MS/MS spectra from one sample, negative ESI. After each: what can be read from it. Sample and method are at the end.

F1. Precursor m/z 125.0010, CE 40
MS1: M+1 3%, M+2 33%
strong (>30%): 89.025 [C3H5O3- (HCl lost)]
medium (5-30%): 53.353 57.172 60.637 80.664 107.605 108.434
Assignment: Ion formula C3H6ClO3-; adduct and structure open. A better scan would help confirm this. RT = 6.7 min.
Structure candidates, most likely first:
0.30 Dihydroxyacetone, O=C(CO)CO as [M+Cl]-
0.07 3-chloropropane-1,1,2-triol, OC(O)C(O)CCl as [M-H]-
0.06 Lactic acid, CC(O)C(=O)O as [M+Cl]-
0.05 1-chloro-2-hydroperoxypropan-2-ol, CC(O)(CCl)OO as [M-H]-
0.52 something else

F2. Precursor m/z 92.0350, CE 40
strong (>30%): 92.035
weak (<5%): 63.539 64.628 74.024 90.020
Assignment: Tentative composition C2H6NO3-. RT = 6.6 min

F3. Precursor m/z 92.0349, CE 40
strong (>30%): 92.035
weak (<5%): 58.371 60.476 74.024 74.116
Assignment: Tentative composition C2H6NO3-. A better scan would help confirm this. RT = 6.8 min

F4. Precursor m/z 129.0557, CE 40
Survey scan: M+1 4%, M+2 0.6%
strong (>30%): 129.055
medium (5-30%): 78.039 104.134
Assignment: Ion formula C6H9O3-; adduct and structure open. A better scan would help confirm this. RT = 7.1 min

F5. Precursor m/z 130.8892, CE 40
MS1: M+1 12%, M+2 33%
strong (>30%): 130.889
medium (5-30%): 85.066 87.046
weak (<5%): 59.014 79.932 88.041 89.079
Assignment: Formula: undetermined. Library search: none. RT = 7.2 min

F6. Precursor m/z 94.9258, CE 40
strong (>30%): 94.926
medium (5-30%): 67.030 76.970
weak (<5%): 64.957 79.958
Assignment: Reads as inorganic or metal-containing ion. RT = 6.3 min

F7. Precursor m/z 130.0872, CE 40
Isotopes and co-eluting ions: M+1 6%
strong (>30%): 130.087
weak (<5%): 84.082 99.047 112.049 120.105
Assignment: Ion formula C6H12NO2-; adduct and structure open. RT = 6.4 min

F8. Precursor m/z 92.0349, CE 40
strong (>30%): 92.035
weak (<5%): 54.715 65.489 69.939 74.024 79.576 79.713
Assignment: Tentative composition C2H6NO3-. A better scan would help confirm this. RT = 6.4 min

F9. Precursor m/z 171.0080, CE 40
strong (>30%): 89.025 135.031 [C5H3N4O- (HCl lost)]
medium (5-30%): 65.973 74.000 108.847 127.077 144.046 149.126
Assignment: Tentative composition C5H4ClN4O-. The spectrum may be mixed. RT = 6.4 min

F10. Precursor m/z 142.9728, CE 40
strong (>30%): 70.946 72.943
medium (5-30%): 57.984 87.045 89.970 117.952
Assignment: Reads as inorganic or metal-containing ion. RT = 7.1 min

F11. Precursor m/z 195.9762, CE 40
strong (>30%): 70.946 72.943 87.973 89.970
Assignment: Reads as inorganic or metal-containing ion. RT = 7.0 min

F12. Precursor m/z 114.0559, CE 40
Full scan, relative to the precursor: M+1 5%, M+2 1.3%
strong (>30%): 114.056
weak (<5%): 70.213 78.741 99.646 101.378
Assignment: Ion formula C5H8NO2-; adduct and structure open. A better scan would help confirm this. RT = 6.3 min

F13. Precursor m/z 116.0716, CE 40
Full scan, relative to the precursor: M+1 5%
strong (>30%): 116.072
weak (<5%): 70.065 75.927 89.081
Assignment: Ion formula C5H10NO2-; adduct and structure open. RT = 6.4 min

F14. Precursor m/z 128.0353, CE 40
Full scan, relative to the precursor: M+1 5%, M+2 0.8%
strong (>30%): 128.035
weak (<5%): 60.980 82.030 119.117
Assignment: Ion formula C5H6NO3-; adduct and structure open. RT = 6.7 min

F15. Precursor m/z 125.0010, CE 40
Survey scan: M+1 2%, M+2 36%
strong (>30%): 89.025 [C3H5O3- (HCl lost)]
medium (5-30%): 52.966 116.915
Assignment: Ion formula C3H6ClO3-; adduct and structure open. RT = 7.1 min.
Structure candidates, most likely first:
0.30 Dihydroxyacetone, O=C(CO)CO as [M+Cl]-
0.08 3-chloropropane-1,1,2-triol, OC(O)C(O)CCl as [M-H]-
0.07 Lactic acid, CC(O)C(=O)O as [M+Cl]-
0.06 1-chloro-2-hydroperoxypropan-2-ol, CC(O)(CCl)OO as [M-H]-
0.05 1-chloropropane-1,1,3-triol, OCCC(O)(O)Cl as [M-H]-
0.44 something else

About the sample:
Species: Mus musculus
MS platform: Thermo Q Exactive Orbitrap
Preparation in this study: Organoids washed in PBS, flash-frozen; extracted with 80% methanol and freeze-thaw, speedvac dried, resuspended in 80% acetonitrile; HILIC (XBridge BEH Amide) Q Exactive Orbitrap, polarity switching, m/z 60-900, data-dependent MS2.
Sample: strain: Rx-GFP knock-in EB5 embryonic stem cell line; material: embryonic stem cell derived eye organoids; extract: 80% methanol; treatment: none (no isotopic labeling); genotype: wild type
Dataset: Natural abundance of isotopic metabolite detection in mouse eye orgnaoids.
